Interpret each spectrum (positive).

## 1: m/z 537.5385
abundant, > 33 %: m/z 282.2799 [C18H36NO+],537.5343 [precursor]
less abundant, 8–33 %: m/z 283.2849,281.2985,299.3011
low abundance, ≤ 8 %: m/z 256.2562,519.5143
C34H69N2O2+; most likely C34H68N2O2 as [M+H]+. No structure assigned. This scan alone may not settle the call. Estimated probability 0.89. Observed at 629 s.
Ranked candidates for C34H68N2O2 [M+H]+: N-[2-(hexadecanoylamino)ethyl]hexadecanamide, CCCCCCCCCCCCCCCC(=O)NCCNC(=O)CCCCCCCCCCCCCCC (0.41) | something else (0.59)

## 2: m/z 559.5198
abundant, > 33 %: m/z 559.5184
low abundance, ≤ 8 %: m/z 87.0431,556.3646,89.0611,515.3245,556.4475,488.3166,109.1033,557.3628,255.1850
Tentative composition C34H68N2NaO2+. Another ion of the same compound would help confirm this. Observed at 629 s.

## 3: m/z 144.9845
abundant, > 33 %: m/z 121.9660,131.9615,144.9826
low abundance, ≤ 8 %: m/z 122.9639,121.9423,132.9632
Likely inorganic or metal-containing ion. This scan alone may not settle the call. Estimated probability 0.78. Observed at 611 s.

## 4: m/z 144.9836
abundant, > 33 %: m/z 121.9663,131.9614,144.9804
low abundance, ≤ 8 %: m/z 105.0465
Tentative composition C5H2N2NaS+. This scan alone may not settle the call. Some main peaks are unassigned, so the spectrum may be mixed. Observed at 620 s.

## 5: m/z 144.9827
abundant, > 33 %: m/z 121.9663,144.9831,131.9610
Tentative composition C5H2N2NaS+. This scan alone may not settle the call. Some main peaks are unassigned, so the spectrum may be mixed. Observed at 619 s.

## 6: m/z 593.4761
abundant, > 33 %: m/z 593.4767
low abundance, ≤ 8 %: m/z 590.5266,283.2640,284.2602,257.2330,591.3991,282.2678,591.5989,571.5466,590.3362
Tentative composition C36H65O6+. This scan alone may not settle the call. Observed at 619 s.

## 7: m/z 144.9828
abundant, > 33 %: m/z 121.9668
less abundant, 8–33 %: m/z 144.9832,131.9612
Likely inorganic or metal-containing ion. Estimated probability 0.80. Observed at 613 s.

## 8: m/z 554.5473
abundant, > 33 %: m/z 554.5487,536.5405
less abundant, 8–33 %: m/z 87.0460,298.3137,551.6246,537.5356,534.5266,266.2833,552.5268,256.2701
No confident formula. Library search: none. Observed at 627 s.

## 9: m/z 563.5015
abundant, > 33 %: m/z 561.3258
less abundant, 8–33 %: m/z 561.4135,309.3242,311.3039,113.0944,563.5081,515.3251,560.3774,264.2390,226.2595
The ion is C36H67O4+. This scan alone may not settle the call. Some main peaks are unassigned, so the spectrum may be mixed. Observed at 621 s.

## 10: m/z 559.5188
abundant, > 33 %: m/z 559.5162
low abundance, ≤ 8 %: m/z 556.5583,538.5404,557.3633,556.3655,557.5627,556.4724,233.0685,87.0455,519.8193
Tentative composition C34H68N2NaO2+. Another ion of the same compound would help confirm this. Observed at 628 s.

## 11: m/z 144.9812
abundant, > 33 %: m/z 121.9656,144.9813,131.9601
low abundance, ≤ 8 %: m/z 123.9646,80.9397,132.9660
Likely inorganic or metal-containing ion. Estimated probability 0.80. Observed at 610 s.

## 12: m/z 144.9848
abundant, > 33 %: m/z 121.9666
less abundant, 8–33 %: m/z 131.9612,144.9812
Likely inorganic or metal-containing ion. This scan alone may not settle the call. Estimated probability 0.78. Observed at 625 s.

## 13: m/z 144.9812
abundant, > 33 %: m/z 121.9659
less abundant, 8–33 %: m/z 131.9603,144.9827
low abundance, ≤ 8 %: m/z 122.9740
Likely inorganic or metal-containing ion. Estimated probability 0.80. Observed at 612 s.

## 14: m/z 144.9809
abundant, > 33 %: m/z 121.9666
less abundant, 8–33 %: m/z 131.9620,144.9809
Likely inorganic or metal-containing ion. Estimated probability 0.80. Observed at 622 s.

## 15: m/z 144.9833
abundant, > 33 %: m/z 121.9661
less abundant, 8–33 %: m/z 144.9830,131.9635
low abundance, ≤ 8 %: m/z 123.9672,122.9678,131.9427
Likely inorganic or metal-containing ion. Estimated probability 0.80. Observed at 623 s.

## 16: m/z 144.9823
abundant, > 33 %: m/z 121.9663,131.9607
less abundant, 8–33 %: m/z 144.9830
Likely inorganic or metal-containing ion. Estimated probability 0.80. Observed at 618 s.

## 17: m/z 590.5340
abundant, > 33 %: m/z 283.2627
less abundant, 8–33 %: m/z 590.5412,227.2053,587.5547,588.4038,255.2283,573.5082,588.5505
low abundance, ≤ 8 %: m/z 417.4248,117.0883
Tentative formulas, best first: C34H72NO6+ 0.16. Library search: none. Observed at 613 s.

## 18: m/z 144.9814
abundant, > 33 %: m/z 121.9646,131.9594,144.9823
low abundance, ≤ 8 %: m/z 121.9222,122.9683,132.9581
Likely inorganic or metal-containing ion. Estimated probability 0.80. Observed at 616 s.

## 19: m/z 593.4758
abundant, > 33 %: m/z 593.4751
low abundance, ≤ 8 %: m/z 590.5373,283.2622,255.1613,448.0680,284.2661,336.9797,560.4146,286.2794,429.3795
Tentative composition C36H65O6+. This scan alone may not settle the call. Observed at 618 s.

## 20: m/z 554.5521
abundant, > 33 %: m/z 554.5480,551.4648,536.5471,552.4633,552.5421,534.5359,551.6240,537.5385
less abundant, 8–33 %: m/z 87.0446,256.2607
Tentative composition C35H72NO3+. Some main peaks are unassigned, so the spectrum may be mixed. Observed at 621 s.

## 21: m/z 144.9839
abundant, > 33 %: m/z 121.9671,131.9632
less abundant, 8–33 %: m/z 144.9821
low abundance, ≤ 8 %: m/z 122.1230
Tentative composition C5H2N2NaS+. This scan alone may not settle the call. Some main peaks are unassigned, so the spectrum may be mixed. Observed at 617 s.

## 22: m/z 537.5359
abundant, > 33 %: m/z 282.2789 [C18H36NO+],537.5366 [precursor]
less abundant, 8–33 %: m/z 283.2843,281.2964 [C18H37N2+],299.3066 [C18H39N2O+]
C34H69N2O2+; most likely C34H68N2O2 as [M+H]+. No structure assigned. This scan alone may not settle the call. Estimated probability 0.93. Observed at 630 s.
Ranked candidates for C34H68N2O2 [M+H]+: N-[2-(hexadecanoylamino)ethyl]hexadecanamide, CCCCCCCCCCCCCCCC(=O)NCCNC(=O)CCCCCCCCCCCCCCC (0.45) | something else (0.55)

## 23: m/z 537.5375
abundant, > 33 %: m/z 282.2787 [C18H36NO+],537.5352 [precursor]
less abundant, 8–33 %: m/z 283.2837,299.3076,300.3115,281.3041,284.1412
low abundance, ≤ 8 %: m/z 123.1181,271.1454,328.2031
C34H69N2O2+; most likely C34H68N2O2 as [M+H]+. No structure assigned. This scan alone may not settle the call. Estimated probability 0.91. Observed at 628 s.
Ranked candidates for C34H68N2O2 [M+H]+: N-[2-(hexadecanoylamino)ethyl]hexadecanamide, CCCCCCCCCCCCCCCC(=O)NCCNC(=O)CCCCCCCCCCCCCCC (0.45) | something else (0.55)

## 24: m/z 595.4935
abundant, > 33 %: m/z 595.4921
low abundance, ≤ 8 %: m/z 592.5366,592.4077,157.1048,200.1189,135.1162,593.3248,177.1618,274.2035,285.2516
Tentative composition C36H67O6+. This scan alone may not settle the call. Observed at 613 s.

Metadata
Species: Homo sapiens
MS platform: maXis impact HD
Material: stool (fecal swab)
Extract: 90% ethanol-water
Method: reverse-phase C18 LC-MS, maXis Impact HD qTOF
Dataset: American Gut Phase 1 - Metabolomics
